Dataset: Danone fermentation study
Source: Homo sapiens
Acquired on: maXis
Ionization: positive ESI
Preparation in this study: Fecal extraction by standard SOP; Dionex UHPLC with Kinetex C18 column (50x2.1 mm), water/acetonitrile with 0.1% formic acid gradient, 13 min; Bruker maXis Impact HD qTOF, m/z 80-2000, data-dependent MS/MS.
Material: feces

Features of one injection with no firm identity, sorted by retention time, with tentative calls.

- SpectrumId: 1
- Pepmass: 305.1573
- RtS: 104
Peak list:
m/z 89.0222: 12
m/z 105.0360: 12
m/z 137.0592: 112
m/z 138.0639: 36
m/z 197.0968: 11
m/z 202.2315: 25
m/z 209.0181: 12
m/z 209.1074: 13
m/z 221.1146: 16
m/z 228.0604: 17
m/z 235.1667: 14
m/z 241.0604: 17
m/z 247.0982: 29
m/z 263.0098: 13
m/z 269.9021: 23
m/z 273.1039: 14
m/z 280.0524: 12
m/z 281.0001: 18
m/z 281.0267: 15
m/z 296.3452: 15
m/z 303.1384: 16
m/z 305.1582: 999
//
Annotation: Ion formula C12H26NaO7+; adduct and structure open. Another ion of the same compound would help confirm this.

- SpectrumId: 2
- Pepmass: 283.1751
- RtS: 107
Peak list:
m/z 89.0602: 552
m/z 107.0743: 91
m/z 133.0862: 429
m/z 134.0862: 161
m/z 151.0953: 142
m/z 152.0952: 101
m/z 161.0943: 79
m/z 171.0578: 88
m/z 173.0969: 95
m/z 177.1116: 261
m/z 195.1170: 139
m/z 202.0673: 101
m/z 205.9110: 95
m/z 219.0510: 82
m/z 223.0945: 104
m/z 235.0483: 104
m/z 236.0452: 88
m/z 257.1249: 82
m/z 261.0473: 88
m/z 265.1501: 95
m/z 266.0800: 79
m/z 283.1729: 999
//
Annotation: [M+H]+ of C12H26O7; best candidate, uncertain: Hexaethylene glycol, OCCOCCOCCOCCOCCOCCO.

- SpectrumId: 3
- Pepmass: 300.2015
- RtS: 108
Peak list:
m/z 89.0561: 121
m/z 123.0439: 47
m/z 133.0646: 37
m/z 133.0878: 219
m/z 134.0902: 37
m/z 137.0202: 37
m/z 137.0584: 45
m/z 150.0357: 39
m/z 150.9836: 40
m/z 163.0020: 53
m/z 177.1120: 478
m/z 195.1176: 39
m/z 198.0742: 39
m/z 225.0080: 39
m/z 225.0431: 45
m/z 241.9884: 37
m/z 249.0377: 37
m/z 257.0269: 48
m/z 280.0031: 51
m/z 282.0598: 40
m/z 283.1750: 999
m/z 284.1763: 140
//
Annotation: Best ion formula, uncertain: C12H30NO7+. A better scan would help confirm this.

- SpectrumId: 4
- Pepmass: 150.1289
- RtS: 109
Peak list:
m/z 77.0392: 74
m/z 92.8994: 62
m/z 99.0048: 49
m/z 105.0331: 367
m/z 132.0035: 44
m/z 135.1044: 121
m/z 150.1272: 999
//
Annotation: Best ion formula, uncertain: C10H16N+.

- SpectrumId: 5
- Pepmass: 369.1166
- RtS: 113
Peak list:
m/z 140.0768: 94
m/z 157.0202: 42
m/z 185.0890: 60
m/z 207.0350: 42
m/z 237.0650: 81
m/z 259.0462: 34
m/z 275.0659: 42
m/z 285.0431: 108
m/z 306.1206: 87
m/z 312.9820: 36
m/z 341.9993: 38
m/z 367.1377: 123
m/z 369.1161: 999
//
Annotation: Best ion formula, uncertain: C15H22NaO9+. Another ion of the same compound would help confirm this.

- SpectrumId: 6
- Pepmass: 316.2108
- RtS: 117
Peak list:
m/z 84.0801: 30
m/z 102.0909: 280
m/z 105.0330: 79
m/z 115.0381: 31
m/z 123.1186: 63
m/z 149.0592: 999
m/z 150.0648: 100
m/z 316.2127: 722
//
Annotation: C16H30NO5+; most likely C16H29NO5 as [M+H]+. No structure assigned. A better scan would help confirm this.
Candidates for C16H29NO5 [M+H]+, with the chance of each: 15% COC(=O)CCC(=O)OCCN1C(C)(C)CC(O)CC1(C)C; 4% COC(=O)CCC(=O)OC1CC(C)(C)N(CCO)C(C)(C)C1 (in silico); 81% none of these

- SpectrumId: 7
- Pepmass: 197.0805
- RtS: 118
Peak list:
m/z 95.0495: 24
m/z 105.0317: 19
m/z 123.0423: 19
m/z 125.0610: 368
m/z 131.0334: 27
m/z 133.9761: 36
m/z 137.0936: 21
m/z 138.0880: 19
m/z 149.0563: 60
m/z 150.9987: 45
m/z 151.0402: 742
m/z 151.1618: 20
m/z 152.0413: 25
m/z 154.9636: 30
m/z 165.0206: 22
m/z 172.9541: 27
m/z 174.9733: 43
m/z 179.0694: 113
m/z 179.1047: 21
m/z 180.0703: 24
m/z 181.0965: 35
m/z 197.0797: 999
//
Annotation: Ion formula C10H13O4+; adduct and structure open. A better scan would help confirm this.

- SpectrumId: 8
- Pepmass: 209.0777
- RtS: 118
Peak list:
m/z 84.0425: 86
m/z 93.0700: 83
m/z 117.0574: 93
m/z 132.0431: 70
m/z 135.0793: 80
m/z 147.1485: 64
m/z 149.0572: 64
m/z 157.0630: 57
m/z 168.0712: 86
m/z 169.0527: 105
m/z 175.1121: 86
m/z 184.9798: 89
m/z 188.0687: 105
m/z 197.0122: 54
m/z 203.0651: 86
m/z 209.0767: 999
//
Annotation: Best ion formula, uncertain: C9H14NaO4+. A better scan would help confirm this.
